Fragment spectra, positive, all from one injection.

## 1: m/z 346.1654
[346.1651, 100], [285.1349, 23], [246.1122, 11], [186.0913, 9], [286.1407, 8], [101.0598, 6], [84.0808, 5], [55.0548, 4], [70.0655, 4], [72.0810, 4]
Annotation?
Low-mass fragments fit 84.0808 C5H10N+, 72.0810 C4H10N+, 70.0655 C4H8N+, 55.0548 C4H7+. No confident formula. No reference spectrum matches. RT 1.0 min.

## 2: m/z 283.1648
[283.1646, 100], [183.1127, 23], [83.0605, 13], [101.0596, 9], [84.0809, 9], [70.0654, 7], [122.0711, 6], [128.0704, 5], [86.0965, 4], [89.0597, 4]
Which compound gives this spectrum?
Tentative composition C14H23N2O4+. A better scan would help confirm this. RT 1.0 min.
Peak assignments: 70.0654 C4H8N+; 83.0605 C4H7N2+; 84.0809 C5H10N+; 86.0965 C5H12N+; 101.0596 C5H9O2+; 128.0704 C6H10NO2+; 183.1127 C9H15N2O2+; 283.1646 C14H23N2O4+ (precursor)

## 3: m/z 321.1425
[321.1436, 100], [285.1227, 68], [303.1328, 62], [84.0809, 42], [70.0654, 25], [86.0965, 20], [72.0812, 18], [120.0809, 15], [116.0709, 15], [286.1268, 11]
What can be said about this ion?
Tentatively Cc1ncc(CO)c(Cc2nc(C)c(O)c(CO)c2CO)c1O or a related isomer (C16H20N2O5, [M+H]+). RT 1.1 min.
Possible structures for C16H20N2O5 [M+H]+ (probability): Cc1ncc(CO)c(Cc2nc(C)c(O)c(CO)c2CO)c1O, p=0.33; CC1=C(O)C(=CO)C(CO)=CN1Cc1cnc(C)c(O)c1CO, p=0.13; Cc1ncc(CO)c(CO)c1Oc1c(C)ncc(CO)c1CO, p=0.08; Cc1ncc(Cc2nc(C)c(O)c(CO)c2CO)c(CO)c1O, p=0.04; Cc1ncc(COCc2c(CO)cnc(C)c2O)c(CO)c1O, p=0.03; none of these, p=0.39
Peak assignments: 70.0654 C4H8N+; 72.0812 C4H10N+; 84.0809 C5H10N+; 86.0965 C5H12N+; 116.0709 C5H10NO2+; 120.0809 C8H10N+; 285.1227 C16H17N2O3+; 303.1328 C16H19N2O4+; 321.1436 C16H21N2O5+ (precursor)

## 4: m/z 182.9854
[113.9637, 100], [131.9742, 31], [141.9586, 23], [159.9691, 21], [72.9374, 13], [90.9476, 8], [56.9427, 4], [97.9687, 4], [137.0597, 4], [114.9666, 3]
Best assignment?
Likely inorganic or metal-containing ion. RT 1.1 min.

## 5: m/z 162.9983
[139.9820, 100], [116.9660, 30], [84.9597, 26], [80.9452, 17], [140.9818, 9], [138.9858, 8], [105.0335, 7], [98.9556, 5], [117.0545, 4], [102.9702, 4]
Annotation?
Likely inorganic or metal-containing ion. A better scan would help confirm this. RT 1.1 min.

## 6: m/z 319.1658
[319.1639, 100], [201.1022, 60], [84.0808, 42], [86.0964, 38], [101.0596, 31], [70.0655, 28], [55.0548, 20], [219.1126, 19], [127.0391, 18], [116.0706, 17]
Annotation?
Tentative composition C17H23N2O4+. RT 1.1 min.
Peak assignments: 55.0548 C4H7+; 70.0655 C4H8N+; 84.0808 C5H10N+; 86.0964 C5H12N+; 101.0596 C5H9O2+; 116.0706 C5H10NO2+; 127.0391 C6H7O3+; 201.1022 C12H13N2O+; 219.1126 C12H15N2O2+; 319.1639 C17H23N2O4+ (precursor)

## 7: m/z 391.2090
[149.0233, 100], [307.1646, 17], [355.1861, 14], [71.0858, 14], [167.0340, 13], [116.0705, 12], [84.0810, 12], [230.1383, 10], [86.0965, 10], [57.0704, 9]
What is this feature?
Low-mass fragments fit 116.0705 C5H10NO2+, 86.0965 C5H12N+, 84.0810 C5H10N+, 71.0858 C5H11+, 57.0704 C4H9+. No confident formula. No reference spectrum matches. RT 1.1 min.

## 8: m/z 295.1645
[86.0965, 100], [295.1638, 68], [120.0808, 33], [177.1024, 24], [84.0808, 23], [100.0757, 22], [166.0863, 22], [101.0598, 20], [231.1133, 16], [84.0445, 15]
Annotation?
Likely formula C15H22N2O4 ([M+H]+, ion C15H23N2O4+). RT 1.1 min.
Peak assignments: 84.0445 C4H6NO+; 84.0808 C5H10N+; 86.0965 C5H12N+; 100.0757 C5H10NO+; 101.0598 C5H9O2+; 120.0808 C8H10N+; 166.0863 C9H12NO2+; 177.1024 C10H13N2O+; 231.1133 C13H15N2O2+; 295.1638 C15H23N2O4+ (precursor)

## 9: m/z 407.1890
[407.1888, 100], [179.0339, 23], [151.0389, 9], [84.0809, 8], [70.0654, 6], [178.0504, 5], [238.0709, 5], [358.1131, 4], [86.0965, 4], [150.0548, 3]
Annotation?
Low-mass fragments fit 86.0965 C5H12N+, 84.0809 C5H10N+, 70.0654 C4H8N+. No confident formula. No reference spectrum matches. RT 1.1 min.

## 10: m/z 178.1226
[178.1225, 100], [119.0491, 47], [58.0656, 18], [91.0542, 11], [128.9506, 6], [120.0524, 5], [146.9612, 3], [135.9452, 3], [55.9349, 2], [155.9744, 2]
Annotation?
Tentatively trimethyl(phenacyl)azanium, C[N+](C)(C)CC(=O)c1ccccc1 or a related isomer (C11H16NO, [M]+). RT 1.2 min.
Possible structures for C11H16NO [M]+ (probability): trimethyl(phenacyl)azanium, C[N+](C)(C)CC(=O)c1ccccc1, p=0.44; none of these, p=0.56
Peak assignments: 58.0656 C3H8N+; 91.0542 C7H7+; 119.0491 C8H7O+; 178.1225 C11H16NO+ (precursor)

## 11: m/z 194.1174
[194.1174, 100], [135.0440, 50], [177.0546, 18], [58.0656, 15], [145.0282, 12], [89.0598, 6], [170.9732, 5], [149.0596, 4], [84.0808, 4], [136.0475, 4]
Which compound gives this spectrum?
Tentative composition C11H16NO2+. RT 1.2 min.
Possible structures for C11H16NO2 [M]+ (probability): (4-carboxyphenyl)methyl-trimethylazanium, C[N+](C)(C)Cc1ccc(C(=O)O)cc1, p=0.16; none of these, p=0.84
Peak assignments: 58.0656 C3H8N+; 84.0808 C5H10N+; 135.0440 C8H7O2+; 149.0596 C9H9O2+; 194.1174 C11H16NO2+ (precursor)

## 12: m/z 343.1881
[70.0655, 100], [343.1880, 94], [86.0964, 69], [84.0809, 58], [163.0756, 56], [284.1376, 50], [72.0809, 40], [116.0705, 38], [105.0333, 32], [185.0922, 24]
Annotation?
Likely formula C17H22N6O2 ([M+H]+, ion C17H23N6O2+). A better scan would help confirm this. RT 1.2 min.
Possible structures for C17H22N6O2 [M+H]+ (probability): NC(N)=NCCCC1NC(=O)C(Cc2c[nH]c3ccccc23)NC1=O, p=0.40; none of these, p=0.60
Peak assignments: 70.0655 C4H8N+; 72.0809 C4H10N+; 84.0809 C5H10N+; 86.0964 C5H12N+; 105.0333 C7H5O+; 116.0705 C5H10NO2+; 163.0756 C10H11O2+; 343.1880 C17H23N6O2+ (precursor)

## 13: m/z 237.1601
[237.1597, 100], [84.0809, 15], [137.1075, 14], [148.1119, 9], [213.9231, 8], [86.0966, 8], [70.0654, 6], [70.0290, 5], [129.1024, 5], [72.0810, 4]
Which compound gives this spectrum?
Tentative composition C13H21N2O2+. A better scan would help confirm this. RT 1.2 min.
Peak assignments: 70.0290 C3H4NO+; 70.0654 C4H8N+; 72.0810 C4H10N+; 84.0809 C5H10N+; 86.0966 C5H12N+; 129.1024 C6H13N2O+; 137.1075 C8H13N2+; 148.1119 C10H14N+; 237.1597 C13H21N2O2+ (precursor)

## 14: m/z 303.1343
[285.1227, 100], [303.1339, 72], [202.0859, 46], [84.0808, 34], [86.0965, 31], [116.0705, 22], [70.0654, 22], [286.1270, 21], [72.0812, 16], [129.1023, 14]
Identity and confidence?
Losses from the precursor: H2O to 285.1227. Tentative formulas, best first: C16H19N2O4+ (score 0.73, explains 89%). If right, neutral C16H18N2O4, [M+H]+. If C16H19N2O4+: fragment formulas: 285.1227 C16H17N2O3+, 202.0859 C12H12NO2+, 129.1023 C6H13N2O+, 116.0705 C5H10NO2+, 86.0965 C5H12N+, 84.0808 C5H10N+, 72.0812 C4H10N+, 70.0654 C4H8N+. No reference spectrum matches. RT 1.2 min.

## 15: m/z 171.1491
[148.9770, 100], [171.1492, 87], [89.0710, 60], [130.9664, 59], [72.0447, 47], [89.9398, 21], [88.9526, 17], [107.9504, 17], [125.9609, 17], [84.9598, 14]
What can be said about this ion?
Tentative composition C9H19N2O+. Some main peaks are unassigned, so the spectrum may be mixed. RT 1.2 min.

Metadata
Species: Mus musculus
MS platform: Q Exactive
Strain: C57BL/6N
Method: C18 UHPLC, Q Exactive, positive mode
Material: feces
Title: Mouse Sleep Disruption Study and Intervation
